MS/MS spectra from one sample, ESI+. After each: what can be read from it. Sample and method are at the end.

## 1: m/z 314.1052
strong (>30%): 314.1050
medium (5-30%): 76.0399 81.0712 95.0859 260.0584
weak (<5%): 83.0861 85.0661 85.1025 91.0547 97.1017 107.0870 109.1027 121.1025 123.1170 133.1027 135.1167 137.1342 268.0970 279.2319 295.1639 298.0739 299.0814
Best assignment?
By mass alone: 135.1167 C10H15+, 97.1017 C7H13+, 95.0859 C7H11+, 91.0547 C7H7+, 83.0861 C6H11+, 76.0399 C2H6NO2+. Commonly read as 91.0547 (benzyl or tropylium), though other structures fit. tR 334 s.

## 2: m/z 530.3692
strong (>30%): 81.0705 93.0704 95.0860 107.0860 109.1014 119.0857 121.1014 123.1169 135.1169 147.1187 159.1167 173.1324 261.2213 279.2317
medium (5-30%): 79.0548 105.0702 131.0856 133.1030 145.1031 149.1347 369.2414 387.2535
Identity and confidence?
By mass alone: 173.1324 C13H17+, 159.1167 C12H15+, 135.1169 C10H15+, 131.0856 C10H11+, 119.0857 C9H11+, 109.1014 C8H13+, 107.0860 C8H11+, 105.0702 C8H9+, 95.0860 C7H11+, 93.0704 C7H9+, 81.0705 C6H9+, 79.0548 C6H7+. tR 323 s.

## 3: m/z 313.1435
strong (>30%): 91.0547 [C7H7+] 149.0233 [C8H5O3+]
medium (5-30%): 81.0705 [C6H9+] 92.0590 95.0860 [C7H11+] 109.1015 [C8H13+] 279.2319
weak (<5%): 83.0861 85.0654 93.0711 97.1016 121.1014 123.1185 133.1031 135.1170 150.0288 261.2216 267.2315 268.0970 272.0583 286.1070 297.2429
What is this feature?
[M+H]+ of C19H20O4; probably Benzyl butyl phthalate, CCCCOC(=O)c1ccccc1C(=O)OCc1ccccc1 or a near isomer. Likely class: Benzene and substituted derivatives. tR 325 s.
Possible structures for C19H20O4 [M+H]+ (probability): Benzyl butyl phthalate, CCCCOC(=O)c1ccccc1C(=O)OCc1ccccc1: 0.89 | other: 0.11

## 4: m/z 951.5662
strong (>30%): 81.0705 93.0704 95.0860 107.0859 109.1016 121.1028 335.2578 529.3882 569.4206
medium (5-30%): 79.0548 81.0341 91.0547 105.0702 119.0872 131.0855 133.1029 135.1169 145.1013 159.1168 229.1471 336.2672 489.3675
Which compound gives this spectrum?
By mass alone: 159.1168 C12H15+, 145.1013 C11H13+, 135.1169 C10H15+, 131.0855 C10H11+, 109.1016 C8H13+, 107.0859 C8H11+, 105.0702 C8H9+, 95.0860 C7H11+, 93.0704 C7H9+, 91.0547 C7H7+, 81.0705 C6H9+, 81.0341 C5H5O+, 79.0548 C6H7+. Commonly read as 91.0547 (benzyl or tropylium), though other structures fit. tR 332 s.

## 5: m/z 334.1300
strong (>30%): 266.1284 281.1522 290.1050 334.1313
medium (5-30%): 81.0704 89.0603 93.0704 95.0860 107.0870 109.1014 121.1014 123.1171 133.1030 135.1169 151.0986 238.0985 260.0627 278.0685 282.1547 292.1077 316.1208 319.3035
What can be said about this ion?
Losses from the precursor: H2O to 316.1208, C4H8 to 278.0685. By mass alone: 135.1169 C10H15+, 109.1014 C8H13+, 95.0860 C7H11+, 93.0704 C7H9+, 89.0603 C4H9O2+, 81.0704 C6H9+. Commonly read as 89.0603 (polyethylene glycol unit), though other structures fit. tR 335 s.

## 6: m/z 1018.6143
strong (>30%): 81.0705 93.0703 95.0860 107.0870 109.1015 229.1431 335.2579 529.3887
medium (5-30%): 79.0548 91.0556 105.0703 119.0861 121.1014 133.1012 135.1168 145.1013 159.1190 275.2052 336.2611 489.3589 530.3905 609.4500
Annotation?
By mass alone: 145.1013 C11H13+, 135.1168 C10H15+, 133.1012 C10H13+, 119.0861 C9H11+, 109.1015 C8H13+, 105.0703 C8H9+, 95.0860 C7H11+, 93.0703 C7H9+, 81.0705 C6H9+, 79.0548 C6H7+. tR 324 s.

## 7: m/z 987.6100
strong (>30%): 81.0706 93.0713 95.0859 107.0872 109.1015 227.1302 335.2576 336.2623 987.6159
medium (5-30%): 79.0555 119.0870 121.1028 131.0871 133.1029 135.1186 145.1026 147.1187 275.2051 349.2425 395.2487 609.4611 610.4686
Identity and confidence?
By mass alone: 109.1015 C8H13+, 95.0859 C7H11+, 81.0706 C6H9+. tR 328 s.

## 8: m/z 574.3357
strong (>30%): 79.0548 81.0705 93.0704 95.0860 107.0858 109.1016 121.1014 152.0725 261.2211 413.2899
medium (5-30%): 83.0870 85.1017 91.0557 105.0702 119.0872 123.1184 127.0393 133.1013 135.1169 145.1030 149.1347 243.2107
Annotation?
By mass alone: 135.1169 C10H15+, 133.1013 C10H13+, 109.1016 C8H13+, 107.0858 C8H11+, 105.0702 C8H9+, 95.0860 C7H11+, 93.0704 C7H9+, 85.1017 C6H13+, 81.0705 C6H9+, 79.0548 C6H7+. tR 331 s.

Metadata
Organism: Zea mays
Acquired on: Q-Exactive
Sample: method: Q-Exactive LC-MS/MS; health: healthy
Data set: 3D-Maize I
Repository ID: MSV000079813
